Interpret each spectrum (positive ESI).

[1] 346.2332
{(70.0643 2) (74.0597 5) [C3H8NO+] (83.0601 2) (84.0443 2) (84.0802 3) (86.0961 24) [C5H12N+] (87.0999 3) (98.0956 1) (101.0711 13) [C4H9N2O+] (110.0709 20) [C5H8N3+] (120.0811 5) [C8H10N+] (126.0904 2) (126.1269 4) [C8H16N+] (129.1018 3) (132.1020 2) (136.0766 4) (142.1223 14) [C8H16NO+] (143.1181 12) [C7H15N2O+] (157.1071 2) (169.1330 3) (176.1178 4) (187.1439 100) [C9H19N2O2+] (188.1471 8) (215.1385 3) (225.0981 3) (231.1255 2) (245.1851 2) (271.1705 2)}
Tentatively Thr-Leu-Ile, CCC(C)C(NC(=O)C(CC(C)C)NC(=O)C(N)C(C)O)C(=O)O or a related isomer (C16H31N3O5, [M+H]+). Likely class: Polypeptides. (p = 0.51). Eluted at 3.1 min.
Ranked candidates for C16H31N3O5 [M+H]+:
- Thr-Ile-Leu, CCC(C)C(NC(=O)C(N)C(C)O)C(=O)NC(CC(C)C)C(=O)O, p=0.10
- Thr-Ile-Ile, CCC(C)C(NC(=O)C(NC(=O)C(N)C(C)O)C(C)CC)C(=O)O, p=0.08
- Thr-Leu-Ile, CCC(C)C(NC(=O)C(CC(C)C)NC(=O)C(N)C(C)O)C(=O)O, p=0.05
- Thr-Leu-Leu, CC(C)CC(NC(=O)C(CC(C)C)NC(=O)C(N)C(C)O)C(=O)O, p=0.04
- not listed, p=0.73

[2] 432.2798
{(70.0647 32) (87.0435 6) [C4H7O2+] (89.0593 88) [C4H9O2+] (98.0601 8) (110.0716 51) (120.0807 8) (126.0548 18) (133.0855 100) [C6H13O3+] (134.0898 6) (136.0747 13) (157.1081 6) (167.1175 17) (176.1167 7) (177.1124 25) [C8H17O4+] (181.1158 40) (195.1129 90) (196.1140 7) (221.1362 6) (231.1237 13) [C11H19O5+] (264.1694 12) (271.1711 7) (279.1326 14) (292.1651 33) (293.1697 6) (361.2216 18) [C18H33O7+] (389.2166 52) (390.2225 11) (415.2508 11) [C18H39O10+]}
Ion formula probably C18H42NO10+. This ion alone may not settle the call. (p = 0.88). Eluted at 3.2 min.

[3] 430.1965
{(70.0653 6) [C4H8N+] (74.0596 4) (91.0536 5) [C7H7+] (110.0700 8) (119.0491 6) [C8H7O+] (120.0807 14) [C8H10N+] (126.0549 3) (136.0752 100) [C8H10NO+] (137.0791 7) (166.0859 27) [C9H12NO2+] (167.0887 3) (175.0873 4) [C10H11N2O+] (181.1154 8) (187.1443 3) (192.1011 52) [C11H14NO2+] (193.1028 6) (195.1122 13) (202.0853 8) [C12H12NO2+] (221.1297 3) (231.1180 3) (237.1229 20) [C12H17N2O3+] (249.1209 3) (265.1184 3) (267.1327 14) [C13H19N2O4+] (279.1336 5) [C14H19N2O4+] (292.1645 10) [C15H22N3O3+] (361.2254 3) (389.2171 11)}
Likely Tyr-Thr-Phe, CC(O)C(NC(=O)C(N)Cc1ccc(O)cc1)C(=O)NC(Cc1ccccc1)C(=O)O or a close isomer (C22H27N3O6, [M+H]+). Likely class: Carboxylic acids and derivatives. (p = 0.73). Eluted at 3.2 min.
Ranked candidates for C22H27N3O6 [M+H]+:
- Tyr-Thr-Phe, CC(O)C(NC(=O)C(N)Cc1ccc(O)cc1)C(=O)NC(Cc1ccccc1)C(=O)O, p=0.73
- not listed, p=0.27

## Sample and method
Sample origin: Homo sapiens
Acquired on: maXis
Run details: material: saliva; time: time point 4; extract: methanol
Project: SEED - Saliva Metabolomics
